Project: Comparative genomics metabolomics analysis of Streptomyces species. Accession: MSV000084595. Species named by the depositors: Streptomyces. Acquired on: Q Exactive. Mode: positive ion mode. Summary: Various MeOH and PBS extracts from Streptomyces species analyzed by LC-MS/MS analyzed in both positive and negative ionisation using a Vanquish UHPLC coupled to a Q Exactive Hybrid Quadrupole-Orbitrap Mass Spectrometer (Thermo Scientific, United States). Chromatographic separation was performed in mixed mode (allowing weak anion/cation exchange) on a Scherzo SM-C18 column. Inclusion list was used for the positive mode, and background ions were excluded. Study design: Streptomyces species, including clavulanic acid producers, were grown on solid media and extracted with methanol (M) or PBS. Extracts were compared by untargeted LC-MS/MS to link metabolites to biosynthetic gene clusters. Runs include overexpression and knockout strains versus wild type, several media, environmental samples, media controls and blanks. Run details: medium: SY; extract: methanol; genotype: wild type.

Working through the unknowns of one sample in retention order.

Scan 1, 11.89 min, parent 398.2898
- 109.102 (rel. int. 100) C8H13+
- 363.272 (rel. int. 77)
- 97.102 (rel. int. 71) C7H13+
- 125.096 (rel. int. 63) C8H13O+
- 189.112 (rel. int. 50) C9H17O4+
- 81.070 (rel. int. 43) C6H9+
- 83.086 (rel. int. 37) C6H11+
- 95.086 (rel. int. 35) C7H11+
- 107.086 (rel. int. 28) C8H11+
- 227.128 (rel. int. 26) C12H19O4+
- 173.117 (rel. int. 21) C9H17O3+
- 381.283 (rel. int. 18)
- 111.081 (rel. int. 18) C7H11O+
- 93.070 (rel. int. 17) C7H9+
- 79.055 (rel. int. 16) C6H7+
- 100.040 (rel. int. 15) C4H6NO2+
- 281.267 (rel. int. 13)
- 91.055 (rel. int. 12) C7H7+
Assignment: C22H40NO5+; most likely C22H39NO5 as [M+H]+. No structure assigned. This scan alone may not settle the call. (p = 0.75)

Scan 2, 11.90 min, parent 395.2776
- 395.279 (rel. int. 100) C23H39O5+ (precursor)
- 303.232 (rel. int. 28) C20H31O2+
- 207.174 (rel. int. 24) C14H23O+
- 123.081 (rel. int. 13) C8H11O+
- 81.070 (rel. int. 10) C6H9+
- 275.237 (rel. int. 7) C19H31O+
- 95.086 (rel. int. 6) C7H11+
- 109.065 (rel. int. 6) C7H9O+
- 93.070 (rel. int. 6) C7H9+
- 135.080 (rel. int. 6) C9H11O+
- 107.086 (rel. int. 5) C8H11+
- 377.267 (rel. int. 4)
- 119.086 (rel. int. 4) C9H11+
- 105.070 (rel. int. 4) C8H9+
- 109.101 (rel. int. 4) C8H13+
- 91.055 (rel. int. 4) C7H7+
- 121.101 (rel. int. 3) C9H13+
- 205.159 (rel. int. 3) C14H21O+
Assignment: C23H39O5+; most likely C23H38O5 as [M+H]+. No structure assigned. (p = 0.77)

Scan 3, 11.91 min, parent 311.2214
- 293.210 (rel. int. 100)
- 275.200 (rel. int. 61) C18H27O2+
- 81.070 (rel. int. 45) C6H9+
- 95.086 (rel. int. 40) C7H11+
- 71.086 (rel. int. 37) C5H11+
- 93.070 (rel. int. 33) C7H9+
- 99.081 (rel. int. 31) C6H11O+
- 109.102 (rel. int. 30) C8H13+
- 79.055 (rel. int. 26) C6H7+
- 107.086 (rel. int. 24) C8H11+
- 121.101 (rel. int. 24) C9H13+
- 195.138 (rel. int. 21) C12H19O2+
- 83.086 (rel. int. 20) C6H11+
- 91.055 (rel. int. 17) C7H7+
- 133.101 (rel. int. 17) C10H13+
- 135.117 (rel. int. 17) C10H15+
- 97.102 (rel. int. 16) C7H13+
- 105.070 (rel. int. 15) C8H9+
Assignment: Ion formula C18H31O4+; adduct and structure open. (p = 1.00)

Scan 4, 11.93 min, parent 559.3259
- 177.091 (rel. int. 100) C11H13O2+
- 121.101 (rel. int. 73) C9H13+
- 93.070 (rel. int. 53) C7H9+
- 149.096 (rel. int. 53) C10H13O+
- 107.086 (rel. int. 38) C8H11+
- 131.086 (rel. int. 36) C10H11+
- 105.070 (rel. int. 31) C8H9+
- 91.055 (rel. int. 24) C7H7+
- 159.080 (rel. int. 21) C11H11O+
- 95.086 (rel. int. 18) C7H11+
- 79.055 (rel. int. 18) C6H7+
- 97.065 (rel. int. 16) C6H9O+
- 81.070 (rel. int. 16) C6H9+
- 121.065 (rel. int. 14) C8H9O+
- 177.127 (rel. int. 14)
- 195.102 (rel. int. 13) C11H15O3+
- 119.086 (rel. int. 12) C9H11+
- 123.081 (rel. int. 11) C8H11O+
Assignment: Ion formula probably C32H47O8+. Another ion of the same compound would help confirm this. (p = 0.68)

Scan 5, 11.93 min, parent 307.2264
- 277.216 (rel. int. 100) C18H29O2+
- 81.070 (rel. int. 99) C6H9+
- 93.070 (rel. int. 97) C7H9+
- 99.081 (rel. int. 86) C6H11O+
- 71.086 (rel. int. 84) C5H11+
- 95.086 (rel. int. 82) C7H11+
- 107.086 (rel. int. 75) C8H11+
- 79.055 (rel. int. 70) C6H7+
- 151.112 (rel. int. 67) C10H15O+
- 121.101 (rel. int. 59) C9H13+
- 135.117 (rel. int. 52) C10H15+
- 109.101 (rel. int. 51) C8H13+
- 119.086 (rel. int. 48) C9H11+
- 91.055 (rel. int. 48) C7H7+
- 105.070 (rel. int. 47) C8H9+
- 133.101 (rel. int. 41) C10H13+
- 97.102 (rel. int. 37) C7H13+
- 161.132 (rel. int. 35) C12H17+
Assignment: A weak lead: MG 16:3, C19H32O4, [M+H-H2O]+. (p = 0.55)

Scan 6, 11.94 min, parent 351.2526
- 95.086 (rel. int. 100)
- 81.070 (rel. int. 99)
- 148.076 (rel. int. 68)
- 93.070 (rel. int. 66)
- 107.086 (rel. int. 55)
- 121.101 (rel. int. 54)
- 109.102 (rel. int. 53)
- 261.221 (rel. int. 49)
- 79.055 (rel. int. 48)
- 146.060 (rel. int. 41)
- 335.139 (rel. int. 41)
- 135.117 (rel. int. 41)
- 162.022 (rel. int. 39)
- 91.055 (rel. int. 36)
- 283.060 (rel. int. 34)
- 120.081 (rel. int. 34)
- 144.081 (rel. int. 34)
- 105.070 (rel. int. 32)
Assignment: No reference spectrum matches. Formula: undetermined. Fragments with one fitting formula: 148.076 C9H10NO+, 146.060 C9H8NO+, 144.081 C10H10N+, 135.117 C10H15+, 121.101 C9H13+, 120.081 C8H10N+, 109.102 C8H13+, 107.086 C8H11+, 105.070 C8H9+, 95.086 C7H11+, 93.070 C7H9+, 91.055 C7H7+, 81.070 C6H9+, 79.055 C6H7+.

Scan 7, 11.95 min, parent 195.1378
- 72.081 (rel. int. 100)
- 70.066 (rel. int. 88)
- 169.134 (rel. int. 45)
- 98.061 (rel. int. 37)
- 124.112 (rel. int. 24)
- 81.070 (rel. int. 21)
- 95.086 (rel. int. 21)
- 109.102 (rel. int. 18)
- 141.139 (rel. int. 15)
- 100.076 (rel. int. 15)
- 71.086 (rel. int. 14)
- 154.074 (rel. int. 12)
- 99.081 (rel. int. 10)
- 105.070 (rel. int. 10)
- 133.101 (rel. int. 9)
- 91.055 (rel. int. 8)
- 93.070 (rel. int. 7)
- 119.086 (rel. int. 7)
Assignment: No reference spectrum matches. Formula: undetermined. Fragments with one fitting formula: 141.139 C8H17N2+, 133.101 C10H13+, 124.112 C8H14N+, 119.086 C9H11+, 109.102 C8H13+, 105.070 C8H9+, 99.081 C6H11O+, 95.086 C7H11+, 93.070 C7H9+, 91.055 C7H7+, 81.070 C6H9+.

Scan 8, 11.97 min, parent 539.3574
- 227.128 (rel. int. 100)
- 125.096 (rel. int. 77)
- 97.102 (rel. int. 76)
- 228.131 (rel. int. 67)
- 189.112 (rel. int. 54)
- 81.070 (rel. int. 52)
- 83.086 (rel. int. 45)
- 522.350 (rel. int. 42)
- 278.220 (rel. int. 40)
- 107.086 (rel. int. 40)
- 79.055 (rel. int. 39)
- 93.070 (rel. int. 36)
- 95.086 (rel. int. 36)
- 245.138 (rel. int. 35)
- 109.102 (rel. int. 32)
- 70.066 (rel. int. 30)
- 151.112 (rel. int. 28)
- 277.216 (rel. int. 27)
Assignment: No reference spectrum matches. Formula: undetermined. Fragments with one fitting formula: 151.112 C10H15O+, 125.096 C8H13O+, 109.102 C8H13+, 107.086 C8H11+, 97.102 C7H13+, 95.086 C7H11+, 93.070 C7H9+, 83.086 C6H11+, 81.070 C6H9+.

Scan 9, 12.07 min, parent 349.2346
- 277.216 (rel. int. 100) C18H29O2+
- 95.050 (rel. int. 57) C6H7O+
- 81.070 (rel. int. 55) C6H9+
- 81.034 (rel. int. 54) C5H5O+
- 151.112 (rel. int. 53) C10H15O+
- 93.070 (rel. int. 48) C7H9+
- 79.055 (rel. int. 41) C6H7+
- 107.086 (rel. int. 37) C8H11+
- 105.070 (rel. int. 31) C8H9+
- 95.086 (rel. int. 27) C7H11+
- 161.132 (rel. int. 25) C12H17+
- 133.101 (rel. int. 25) C10H13+
- 91.055 (rel. int. 24) C7H7+
- 109.101 (rel. int. 20) C8H13+
- 147.117 (rel. int. 20) C11H15+
- 83.050 (rel. int. 19) C5H7O+
- 125.096 (rel. int. 16) C8H13O+
- 119.086 (rel. int. 15) C9H11+
Assignment: C19H34NaO4+; most likely C19H34O4 as [M+Na]+. No structure assigned. Likely class: Fatty Acyls. Another ion of the same compound would help confirm this. (p = 0.72)

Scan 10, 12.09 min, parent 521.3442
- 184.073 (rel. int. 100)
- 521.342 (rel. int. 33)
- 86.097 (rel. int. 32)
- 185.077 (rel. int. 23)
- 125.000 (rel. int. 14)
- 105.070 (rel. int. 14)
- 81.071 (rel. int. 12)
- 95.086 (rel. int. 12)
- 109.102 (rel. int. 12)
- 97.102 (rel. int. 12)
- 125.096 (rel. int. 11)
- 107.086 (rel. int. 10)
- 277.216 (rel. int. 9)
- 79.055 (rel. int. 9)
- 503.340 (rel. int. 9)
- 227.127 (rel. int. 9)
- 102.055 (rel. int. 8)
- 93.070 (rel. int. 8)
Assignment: Ion formula probably C26H51NO7P+. The selected precursor is its M+1 isotope peak. (p = 0.62)

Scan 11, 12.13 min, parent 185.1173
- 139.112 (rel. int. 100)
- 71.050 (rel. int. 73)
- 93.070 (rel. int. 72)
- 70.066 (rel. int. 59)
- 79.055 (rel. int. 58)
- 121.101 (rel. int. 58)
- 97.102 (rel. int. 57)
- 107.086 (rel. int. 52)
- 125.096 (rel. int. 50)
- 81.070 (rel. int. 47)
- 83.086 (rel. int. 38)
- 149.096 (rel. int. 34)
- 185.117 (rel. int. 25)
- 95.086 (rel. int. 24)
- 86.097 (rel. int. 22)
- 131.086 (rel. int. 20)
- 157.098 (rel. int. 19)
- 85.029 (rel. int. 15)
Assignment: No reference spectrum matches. Formula: undetermined. Neutral losses: 2 H2O to 149.096, CH2O2 to 139.112, C2H4O2 to 125.096, CH2O2 + H2O to 121.101. Fragments with one fitting formula: 157.098 C7H13N2O2+, 139.112 C9H15O+, 125.096 C8H13O+, 121.101 C9H13+, 107.086 C8H11+, 97.102 C7H13+, 95.086 C7H11+, 93.070 C7H9+, 85.029 C4H5O2+, 83.086 C6H11+, 81.070 C6H9+, 79.055 C6H7+.

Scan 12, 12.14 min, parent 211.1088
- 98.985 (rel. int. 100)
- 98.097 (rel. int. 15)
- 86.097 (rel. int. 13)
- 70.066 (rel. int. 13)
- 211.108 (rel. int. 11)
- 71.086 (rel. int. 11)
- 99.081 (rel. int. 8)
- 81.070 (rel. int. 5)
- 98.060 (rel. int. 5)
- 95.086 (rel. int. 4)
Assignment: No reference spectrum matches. Formula: undetermined. Fragments with one fitting formula: 99.081 C6H11O+, 98.097 C6H12N+, 86.097 C5H12N+, 81.070 C6H9+.

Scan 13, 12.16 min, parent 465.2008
- 182.081 (rel. int. 100) C9H12NO3+
- 349.155 (rel. int. 62) C21H21N2O3+
- 324.159 (rel. int. 38) C20H22NO3+
- 81.070 (rel. int. 21) C6H9+
- 447.311 (rel. int. 20)
- 98.061 (rel. int. 20) C5H8NO+
- 447.192 (rel. int. 18) C26H27N2O5+
- 140.071 (rel. int. 18) C7H10NO2+
- 95.086 (rel. int. 17) C7H11+
- 107.086 (rel. int. 16) C8H11+
- 109.102 (rel. int. 15) C8H13+
- 70.066 (rel. int. 15) C4H8N+
- 93.070 (rel. int. 14) C7H9+
- 97.102 (rel. int. 13) C7H13+
- 105.070 (rel. int. 13) C8H9+
- 429.299 (rel. int. 13)
- 79.055 (rel. int. 13) C6H7+
- 125.097 (rel. int. 12) C8H13O+
Assignment: Ion formula probably C26H29N2O6+. This scan alone may not settle the call. (p = 0.72)

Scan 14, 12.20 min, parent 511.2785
- 386.124 (rel. int. 100)
- 475.259 (rel. int. 84) C29H35N2O4+
- 493.269 (rel. int. 79) C29H37N2O5+
- 109.102 (rel. int. 70) C8H13+
- 70.066 (rel. int. 66) C4H8N+
- 81.071 (rel. int. 59) C6H9+
- 144.029 (rel. int. 57) C5H6NO4+
- 95.086 (rel. int. 55) C7H11+
- 420.217 (rel. int. 54) C26H30NO4+
- 107.086 (rel. int. 51) C8H11+
- 182.045 (rel. int. 49) C8H8NO4+
- 93.070 (rel. int. 49) C7H9+
- 511.280 (rel. int. 48) C29H39N2O6+ (precursor)
- 100.040 (rel. int. 47) C4H6NO2+
- 121.101 (rel. int. 40) C9H13+
- 279.175 (rel. int. 37) C20H23O+
- 105.070 (rel. int. 37) C8H9+
- 138.055 (rel. int. 36) C7H8NO2+
Assignment: C29H39N2O6+; most likely C29H38N2O6 as [M+H]+. No structure assigned. (p = 0.92)

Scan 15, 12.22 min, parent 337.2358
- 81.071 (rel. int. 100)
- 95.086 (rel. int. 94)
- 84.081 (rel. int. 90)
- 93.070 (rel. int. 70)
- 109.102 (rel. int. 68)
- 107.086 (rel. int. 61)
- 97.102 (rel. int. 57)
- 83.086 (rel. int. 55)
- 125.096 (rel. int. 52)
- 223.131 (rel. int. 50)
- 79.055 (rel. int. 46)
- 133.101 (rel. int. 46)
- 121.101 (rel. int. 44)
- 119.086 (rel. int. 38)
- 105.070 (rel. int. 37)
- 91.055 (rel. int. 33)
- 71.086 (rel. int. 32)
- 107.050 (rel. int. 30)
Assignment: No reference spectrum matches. Formula: undetermined. Fragments with one fitting formula: 133.101 C10H13+, 125.096 C8H13O+, 121.101 C9H13+, 119.086 C9H11+, 109.102 C8H13+, 107.086 C8H11+, 107.050 C7H7O+, 105.070 C8H9+, 97.102 C7H13+, 95.086 C7H11+, 93.070 C7H9+, 91.055 C7H7+, 84.081 C5H10N+, 83.086 C6H11+.

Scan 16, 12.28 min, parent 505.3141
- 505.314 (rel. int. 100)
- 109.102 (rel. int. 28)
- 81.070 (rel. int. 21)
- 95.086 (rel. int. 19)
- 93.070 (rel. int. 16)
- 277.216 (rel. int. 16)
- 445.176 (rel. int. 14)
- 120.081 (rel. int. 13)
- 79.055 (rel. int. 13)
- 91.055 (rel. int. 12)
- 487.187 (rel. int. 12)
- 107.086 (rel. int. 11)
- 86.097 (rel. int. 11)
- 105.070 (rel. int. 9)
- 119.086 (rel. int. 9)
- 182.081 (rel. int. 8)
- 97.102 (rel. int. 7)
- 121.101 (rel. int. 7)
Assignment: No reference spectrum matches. Formula: undetermined. Fragments with one fitting formula: 121.101 C9H13+, 120.081 C8H10N+, 119.086 C9H11+, 109.102 C8H13+, 107.086 C8H11+, 105.070 C8H9+, 97.102 C7H13+, 95.086 C7H11+, 93.070 C7H9+, 91.055 C7H7+, 86.097 C5H12N+, 81.070 C6H9+, 79.055 C6H7+.

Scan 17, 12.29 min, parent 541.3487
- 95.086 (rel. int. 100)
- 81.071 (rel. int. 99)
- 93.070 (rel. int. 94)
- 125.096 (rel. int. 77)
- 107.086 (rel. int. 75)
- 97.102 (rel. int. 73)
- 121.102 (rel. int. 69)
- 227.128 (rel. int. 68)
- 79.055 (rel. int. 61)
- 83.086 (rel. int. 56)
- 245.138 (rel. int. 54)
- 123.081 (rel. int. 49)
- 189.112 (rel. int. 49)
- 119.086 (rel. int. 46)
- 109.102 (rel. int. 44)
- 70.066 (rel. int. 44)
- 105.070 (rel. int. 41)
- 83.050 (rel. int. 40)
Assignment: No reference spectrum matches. Formula candidates: C28H49N2O8+ 0.19. Fragments with one fitting formula: 125.096 C8H13O+, 123.081 C8H11O+, 121.102 C9H13+, 119.086 C9H11+, 109.102 C8H13+, 107.086 C8H11+, 105.070 C8H9+, 97.102 C7H13+, 95.086 C7H11+, 93.070 C7H9+, 83.086 C6H11+, 83.050 C5H7O+, 81.071 C6H9+, 79.055 C6H7+.

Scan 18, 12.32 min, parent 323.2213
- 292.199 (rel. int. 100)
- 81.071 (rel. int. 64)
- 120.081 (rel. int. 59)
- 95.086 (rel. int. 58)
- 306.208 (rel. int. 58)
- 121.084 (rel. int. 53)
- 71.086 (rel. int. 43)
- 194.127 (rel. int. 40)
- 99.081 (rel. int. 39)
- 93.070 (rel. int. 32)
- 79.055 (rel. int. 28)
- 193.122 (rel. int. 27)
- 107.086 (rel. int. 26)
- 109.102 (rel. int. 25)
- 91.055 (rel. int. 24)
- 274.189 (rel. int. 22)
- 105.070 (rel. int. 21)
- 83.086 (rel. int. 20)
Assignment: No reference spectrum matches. Formula: undetermined. Fragments with one fitting formula: 120.081 C8H10N+, 109.102 C8H13+, 107.086 C8H11+, 105.070 C8H9+, 99.081 C6H11O+, 95.086 C7H11+, 93.070 C7H9+, 91.055 C7H7+, 83.086 C6H11+, 79.055 C6H7+.

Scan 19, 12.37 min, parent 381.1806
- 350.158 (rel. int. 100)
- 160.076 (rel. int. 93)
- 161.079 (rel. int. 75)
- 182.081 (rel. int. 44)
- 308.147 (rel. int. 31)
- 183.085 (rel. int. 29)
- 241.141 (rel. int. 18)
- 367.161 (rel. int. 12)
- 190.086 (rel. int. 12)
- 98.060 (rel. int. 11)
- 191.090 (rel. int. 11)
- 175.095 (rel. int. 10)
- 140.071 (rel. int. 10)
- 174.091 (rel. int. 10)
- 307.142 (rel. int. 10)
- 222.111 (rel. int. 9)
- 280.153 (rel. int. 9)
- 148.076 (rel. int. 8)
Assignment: Ion formula probably C22H25N2O4+. Some main peaks are unassigned, so the spectrum may be mixed.

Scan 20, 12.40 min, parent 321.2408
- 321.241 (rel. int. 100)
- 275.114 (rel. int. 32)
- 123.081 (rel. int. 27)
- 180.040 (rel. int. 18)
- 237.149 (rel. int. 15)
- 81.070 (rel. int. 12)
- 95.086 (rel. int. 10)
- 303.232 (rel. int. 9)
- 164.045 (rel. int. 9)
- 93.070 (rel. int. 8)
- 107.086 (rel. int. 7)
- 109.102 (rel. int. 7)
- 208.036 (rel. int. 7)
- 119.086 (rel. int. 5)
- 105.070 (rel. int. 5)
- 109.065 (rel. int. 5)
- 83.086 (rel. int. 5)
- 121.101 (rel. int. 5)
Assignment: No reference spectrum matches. Formula: undetermined. Neutral losses: H2O to 303.232. Fragments with one fitting formula: 123.081 C8H11O+, 121.101 C9H13+, 119.086 C9H11+, 109.102 C8H13+, 109.065 C7H9O+, 107.086 C8H11+, 105.070 C8H9+, 95.086 C7H11+, 93.070 C7H9+, 81.070 C6H9+.

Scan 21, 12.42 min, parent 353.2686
- 353.268 (rel. int. 100) C21H37O4+ (precursor)
- 95.086 (rel. int. 87) C7H11+
- 81.070 (rel. int. 83) C6H9+
- 153.127 (rel. int. 79) C10H17O+
- 93.070 (rel. int. 70) C7H9+
- 83.086 (rel. int. 70) C6H11+
- 107.086 (rel. int. 59) C8H11+
- 121.101 (rel. int. 58) C9H13+
- 135.117 (rel. int. 56) C10H15+
- 109.102 (rel. int. 53) C8H13+
- 279.232 (rel. int. 52) C18H31O2+
- 79.055 (rel. int. 45) C6H7+
- 261.221 (rel. int. 31) C18H29O+
- 233.226 (rel. int. 27) C17H29+
- 97.102 (rel. int. 23) C7H13+
- 97.065 (rel. int. 23) C6H9O+
- 149.133 (rel. int. 22) C11H17+
- 117.055 (rel. int. 21) C5H9O3+
Assignment: A weak lead: MG 18:2;O, C21H38O5, [M+H-H2O]+. (p = 0.51)

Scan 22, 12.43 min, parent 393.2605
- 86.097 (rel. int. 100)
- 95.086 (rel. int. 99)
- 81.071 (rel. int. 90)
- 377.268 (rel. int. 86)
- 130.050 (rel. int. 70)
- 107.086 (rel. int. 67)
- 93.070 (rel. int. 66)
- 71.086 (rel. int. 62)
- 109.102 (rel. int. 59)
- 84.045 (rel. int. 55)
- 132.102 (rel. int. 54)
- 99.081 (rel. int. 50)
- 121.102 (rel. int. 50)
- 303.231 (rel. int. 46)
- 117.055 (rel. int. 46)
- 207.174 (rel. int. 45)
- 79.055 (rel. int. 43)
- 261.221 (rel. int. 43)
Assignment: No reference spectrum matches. Formula: undetermined. Fragments with one fitting formula: 132.102 C6H14NO2+, 130.050 C5H8NO3+, 121.102 C9H13+, 117.055 C5H9O3+, 109.102 C8H13+, 107.086 C8H11+, 99.081 C6H11O+, 95.086 C7H11+, 93.070 C7H9+, 86.097 C5H12N+, 84.045 C4H6NO+.

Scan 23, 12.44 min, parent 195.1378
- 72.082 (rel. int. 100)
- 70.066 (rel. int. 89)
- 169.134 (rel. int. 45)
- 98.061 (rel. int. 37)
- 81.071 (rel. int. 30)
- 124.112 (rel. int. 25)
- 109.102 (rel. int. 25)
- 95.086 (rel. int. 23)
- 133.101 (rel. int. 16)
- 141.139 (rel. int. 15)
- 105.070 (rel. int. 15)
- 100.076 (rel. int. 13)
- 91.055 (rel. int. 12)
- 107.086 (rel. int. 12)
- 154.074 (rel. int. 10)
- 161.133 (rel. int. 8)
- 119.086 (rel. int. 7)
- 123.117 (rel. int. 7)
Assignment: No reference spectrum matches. Formula: undetermined. Fragments with one fitting formula: 161.133 C12H17+, 141.139 C8H17N2+, 133.101 C10H13+, 124.112 C8H14N+, 123.117 C9H15+, 119.086 C9H11+, 109.102 C8H13+, 107.086 C8H11+, 105.070 C8H9+, 95.086 C7H11+, 91.055 C7H7+.

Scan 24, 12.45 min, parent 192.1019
- 146.096 (rel. int. 100) C10H12N+
- 192.102 (rel. int. 23) C11H14NO2+ (precursor)
- 105.070 (rel. int. 16) C8H9+
- 119.073 (rel. int. 13) C8H9N+•
- 120.081 (rel. int. 12) C8H10N+
- 118.065 (rel. int. 10) C8H8N+
- 129.070 (rel. int. 7) C10H9+
- 91.055 (rel. int. 4) C7H7+
Assignment: [M+H-H2O]+ of C11H15NO3; probably 2-[(2-hydroxy-2-phenylethyl)amino]propanoic acid, CC(NCC(O)c1ccccc1)C(=O)O or a near isomer. (p = 0.77).
Candidates, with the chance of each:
  2-[(2-hydroxy-2-phenylethyl)amino]propanoic acid, CC(NCC(O)c1ccccc1)C(=O)O as [M+H-H2O]+, p=0.31
  2-[[(E)-2-phenylethenyl]amino]propanoic acid, CC(NC=Cc1ccccc1)C(=O)O as [M+H]+, p=0.08
  2-(1,3-dihydroisoindol-2-yl)propanoic acid, CC(C(=O)O)N1Cc2ccccc2C1 as [M+H]+, p=0.04
  other, p=0.57

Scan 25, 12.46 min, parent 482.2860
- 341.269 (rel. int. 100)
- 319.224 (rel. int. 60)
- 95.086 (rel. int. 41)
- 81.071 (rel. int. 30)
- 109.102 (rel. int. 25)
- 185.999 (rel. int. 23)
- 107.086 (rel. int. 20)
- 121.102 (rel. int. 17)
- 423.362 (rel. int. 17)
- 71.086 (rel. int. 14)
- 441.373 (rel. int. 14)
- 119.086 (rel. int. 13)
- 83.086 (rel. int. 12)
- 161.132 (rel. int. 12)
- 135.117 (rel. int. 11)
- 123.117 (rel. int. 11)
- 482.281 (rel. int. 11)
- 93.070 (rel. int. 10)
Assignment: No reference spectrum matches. Formula candidates: C24H40N3O7+ 0.25. Neutral losses: C2H8NO4P to 341.269. Fragments with one fitting formula: 161.132 C12H17+, 135.117 C10H15+, 123.117 C9H15+, 121.102 C9H13+, 119.086 C9H11+, 109.102 C8H13+, 107.086 C8H11+, 95.086 C7H11+, 93.070 C7H9+, 83.086 C6H11+.
